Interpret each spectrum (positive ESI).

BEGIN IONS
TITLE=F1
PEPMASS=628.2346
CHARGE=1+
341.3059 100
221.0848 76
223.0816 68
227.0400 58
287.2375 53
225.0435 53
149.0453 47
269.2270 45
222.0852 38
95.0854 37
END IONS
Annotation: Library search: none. No confident formula. Small ions: 95.0854 C7H11+. Elutes at 61.7 min.

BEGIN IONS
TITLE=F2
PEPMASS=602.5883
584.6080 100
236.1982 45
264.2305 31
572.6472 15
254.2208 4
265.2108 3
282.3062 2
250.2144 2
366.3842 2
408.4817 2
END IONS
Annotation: The ion is C40H76NO2+. This scan alone may not settle the call. Much of the strong signal is not assigned to this ion. Elutes at 61.8 min.

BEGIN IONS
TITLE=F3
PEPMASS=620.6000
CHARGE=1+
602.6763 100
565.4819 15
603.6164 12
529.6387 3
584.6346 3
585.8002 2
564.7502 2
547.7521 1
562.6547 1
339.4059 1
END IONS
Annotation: Likely inorganic or metal-containing ion. (p = 0.80). Elutes at 61.9 min.

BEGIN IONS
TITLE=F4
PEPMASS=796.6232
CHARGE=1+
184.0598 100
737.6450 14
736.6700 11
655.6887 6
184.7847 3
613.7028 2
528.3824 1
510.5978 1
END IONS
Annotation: Tentative composition C46H87NO7P+. This scan alone may not settle the call. (p = 0.72). Elutes at 62.2 min.
Peak formulas, by exact mass: 184.0598 = C8H10NO4+

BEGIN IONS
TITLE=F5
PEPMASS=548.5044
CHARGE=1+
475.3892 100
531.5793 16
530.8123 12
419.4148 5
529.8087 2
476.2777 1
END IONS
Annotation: Tentative composition C35H66NO3+. This scan alone may not settle the call. Much of the strong signal is not assigned to this ion. Elutes at 62.3 min.

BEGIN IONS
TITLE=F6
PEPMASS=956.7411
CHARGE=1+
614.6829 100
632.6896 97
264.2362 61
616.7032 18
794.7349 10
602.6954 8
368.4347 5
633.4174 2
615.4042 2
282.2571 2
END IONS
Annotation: The ion is C54H102NO12+. This scan alone may not settle the call. Elutes at 62.4 min.

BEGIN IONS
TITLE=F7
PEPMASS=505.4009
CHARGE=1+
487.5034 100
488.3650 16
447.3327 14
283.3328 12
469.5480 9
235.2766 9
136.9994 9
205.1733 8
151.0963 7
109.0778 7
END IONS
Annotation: Tentative composition C30H53N2O4+. This scan alone may not settle the call. Much of the strong signal is not assigned to this ion. Elutes at 62.5 min.

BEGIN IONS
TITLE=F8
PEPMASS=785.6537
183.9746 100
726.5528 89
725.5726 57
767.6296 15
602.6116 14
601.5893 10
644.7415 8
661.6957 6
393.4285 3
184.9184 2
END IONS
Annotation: Tentative composition C45H90N2O6P+. Elutes at 62.5 min.

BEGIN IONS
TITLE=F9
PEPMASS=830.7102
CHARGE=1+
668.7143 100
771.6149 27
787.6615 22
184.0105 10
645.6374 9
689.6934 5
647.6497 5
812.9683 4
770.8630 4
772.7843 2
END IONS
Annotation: Tentative composition C48H96NO9+. This scan alone may not settle the call. Elutes at 62.6 min.

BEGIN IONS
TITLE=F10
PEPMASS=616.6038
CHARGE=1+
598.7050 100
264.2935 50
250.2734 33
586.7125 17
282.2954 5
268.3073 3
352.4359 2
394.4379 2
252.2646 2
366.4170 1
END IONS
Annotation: The ion is C41H78NO2+. This scan alone may not settle the call. Much of the strong signal is not assigned to this ion. Elutes at 62.8 min.

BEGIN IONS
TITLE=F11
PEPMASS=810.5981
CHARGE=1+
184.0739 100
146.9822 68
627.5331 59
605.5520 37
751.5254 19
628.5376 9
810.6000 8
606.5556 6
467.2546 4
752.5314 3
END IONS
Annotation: Tentative composition C44H86NNaO8P+. This scan alone may not settle the call. (p = 0.85). Elutes at 63.0 min.
Peak formulas, by exact mass: 810.6000 = precursor; 751.5254 = C41H77NaO8P+ (loss of C3H9N); 627.5331 = C39H72NaO4+ (loss of C5H14NO4P); 605.5520 = C39H73O4+; 146.9822 = C2H5NaO4P+

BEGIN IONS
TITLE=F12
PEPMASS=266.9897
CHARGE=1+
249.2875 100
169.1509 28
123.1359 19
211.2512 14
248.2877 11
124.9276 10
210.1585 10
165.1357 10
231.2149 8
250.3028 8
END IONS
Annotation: Likely inorganic or metal-containing ion. This scan alone may not settle the call. (p = 0.78). Elutes at 63.1 min.

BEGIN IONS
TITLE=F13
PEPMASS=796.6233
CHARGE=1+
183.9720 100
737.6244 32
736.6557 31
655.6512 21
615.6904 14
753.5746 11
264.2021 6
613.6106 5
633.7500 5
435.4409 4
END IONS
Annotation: Tentative composition C46H87NO7P+. Much of the strong signal is not assigned to this ion. Elutes at 63.2 min.

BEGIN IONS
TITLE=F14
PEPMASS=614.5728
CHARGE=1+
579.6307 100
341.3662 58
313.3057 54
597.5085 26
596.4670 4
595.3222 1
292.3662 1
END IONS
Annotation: Tentative composition C37H76NO5+. This scan alone may not settle the call. Much of the strong signal is not assigned to this ion. Elutes at 63.3 min.

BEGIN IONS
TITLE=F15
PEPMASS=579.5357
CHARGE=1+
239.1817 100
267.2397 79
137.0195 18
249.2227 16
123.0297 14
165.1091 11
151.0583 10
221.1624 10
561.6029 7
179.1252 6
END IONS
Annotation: The ion is C37H71O4+. This scan alone may not settle the call. Elutes at 63.3 min.

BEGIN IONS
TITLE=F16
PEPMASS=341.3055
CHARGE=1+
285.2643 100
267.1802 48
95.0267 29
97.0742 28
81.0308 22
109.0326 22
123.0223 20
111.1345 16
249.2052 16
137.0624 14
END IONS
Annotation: The ion is C21H41O3+. This scan alone may not settle the call. Much of the strong signal is not assigned to this ion. Elutes at 63.4 min.

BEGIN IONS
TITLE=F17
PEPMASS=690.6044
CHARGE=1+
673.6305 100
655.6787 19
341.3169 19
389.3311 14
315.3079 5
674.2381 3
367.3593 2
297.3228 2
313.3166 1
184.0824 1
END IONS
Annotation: Likely inorganic or metal-containing ion. (p = 0.80). Elutes at 63.4 min.

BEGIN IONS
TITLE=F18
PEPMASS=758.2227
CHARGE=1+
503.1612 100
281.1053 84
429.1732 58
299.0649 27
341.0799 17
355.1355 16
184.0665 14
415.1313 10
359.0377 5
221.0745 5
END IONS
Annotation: Likely siloxane background ion. This scan alone may not settle the call. (p = 0.93). Elutes at 63.4 min.

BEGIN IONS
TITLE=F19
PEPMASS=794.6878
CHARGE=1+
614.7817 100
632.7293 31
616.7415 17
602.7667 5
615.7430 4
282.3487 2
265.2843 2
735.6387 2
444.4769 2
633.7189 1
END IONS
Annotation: The ion is C48H92NO7+. This scan alone may not settle the call. Much of the strong signal is not assigned to this ion. Elutes at 63.5 min.

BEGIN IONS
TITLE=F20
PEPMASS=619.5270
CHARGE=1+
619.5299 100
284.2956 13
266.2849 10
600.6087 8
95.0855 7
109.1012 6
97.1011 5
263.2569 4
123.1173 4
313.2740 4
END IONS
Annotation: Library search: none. No confident formula. Small ions: 123.1173 C9H15+, 109.1012 C8H13+, 97.1011 C7H13+, 95.0855 C7H11+. Elutes at 63.5 min.

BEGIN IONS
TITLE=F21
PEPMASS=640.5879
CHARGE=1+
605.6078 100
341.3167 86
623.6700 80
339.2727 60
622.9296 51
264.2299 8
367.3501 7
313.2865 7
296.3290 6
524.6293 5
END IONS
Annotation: Tentative composition C39H78NO5+. Much of the strong signal is not assigned to this ion. Elutes at 63.5 min.

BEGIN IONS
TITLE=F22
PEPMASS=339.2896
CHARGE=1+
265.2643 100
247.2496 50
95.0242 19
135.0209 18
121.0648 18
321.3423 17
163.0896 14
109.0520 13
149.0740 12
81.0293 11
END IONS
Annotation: The ion is C21H39O3+. This scan alone may not settle the call. Much of the strong signal is not assigned to this ion. Elutes at 63.7 min.

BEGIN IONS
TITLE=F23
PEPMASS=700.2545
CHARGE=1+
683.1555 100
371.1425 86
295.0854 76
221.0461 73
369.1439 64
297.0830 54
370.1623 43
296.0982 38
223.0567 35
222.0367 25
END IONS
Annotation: Likely siloxane background ion. This scan alone may not settle the call. (p = 0.93). Elutes at 63.7 min.

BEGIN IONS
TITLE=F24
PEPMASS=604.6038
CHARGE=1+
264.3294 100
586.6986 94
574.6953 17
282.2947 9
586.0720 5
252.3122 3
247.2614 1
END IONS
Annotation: Tentative composition C40H78NO2+. This scan alone may not settle the call. Much of the strong signal is not assigned to this ion. Elutes at 63.8 min.

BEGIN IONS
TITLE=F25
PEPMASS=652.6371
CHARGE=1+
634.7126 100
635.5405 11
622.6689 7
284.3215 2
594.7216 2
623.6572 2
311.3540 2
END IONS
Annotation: Likely inorganic or metal-containing ion. (p = 0.65). Elutes at 64.0 min.

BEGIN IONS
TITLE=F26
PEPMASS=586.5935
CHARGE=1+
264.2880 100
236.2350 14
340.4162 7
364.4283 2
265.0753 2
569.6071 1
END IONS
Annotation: Tentative composition C40H76NO+. This scan alone may not settle the call. Much of the strong signal is not assigned to this ion. Elutes at 64.0 min.

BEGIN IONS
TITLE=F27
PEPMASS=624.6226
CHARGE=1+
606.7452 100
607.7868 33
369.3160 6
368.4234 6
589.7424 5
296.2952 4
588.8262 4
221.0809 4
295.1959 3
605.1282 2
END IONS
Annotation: Tentative composition C40H80NO3+. The selected precursor is its M+2 isotope peak. Elutes at 64.1 min.

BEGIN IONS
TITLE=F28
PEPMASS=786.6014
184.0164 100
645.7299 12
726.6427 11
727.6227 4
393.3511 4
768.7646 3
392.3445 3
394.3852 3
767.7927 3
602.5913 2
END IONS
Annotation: Tentative composition C44H85NO8P+. This scan alone may not settle the call. (p = 0.70). Elutes at 64.6 min.
Peak formulas, by exact mass: 184.0164 = C7H7NO3P+

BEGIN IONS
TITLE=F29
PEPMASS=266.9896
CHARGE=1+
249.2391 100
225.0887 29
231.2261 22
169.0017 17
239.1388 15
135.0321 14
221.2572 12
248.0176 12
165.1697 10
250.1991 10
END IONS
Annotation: Likely inorganic or metal-containing ion. This scan alone may not settle the call. (p = 0.78). Elutes at 64.7 min.

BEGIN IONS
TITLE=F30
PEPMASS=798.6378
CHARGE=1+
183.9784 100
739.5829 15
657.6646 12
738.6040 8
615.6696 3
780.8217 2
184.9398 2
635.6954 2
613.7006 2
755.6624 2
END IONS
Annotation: Tentative composition C46H89NO7P+. This scan alone may not settle the call. Elutes at 64.7 min.

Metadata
Organism: Homo sapiens
MS platform: LTQ Orbitrap Velos
Sample: material: primary lung fibroblasts; treatment: mock infection (no virus); time: 36 h; method: lipidomics LC-MS/MS, positive mode, HSS T3, LTQ Orbitrap Velos
Project: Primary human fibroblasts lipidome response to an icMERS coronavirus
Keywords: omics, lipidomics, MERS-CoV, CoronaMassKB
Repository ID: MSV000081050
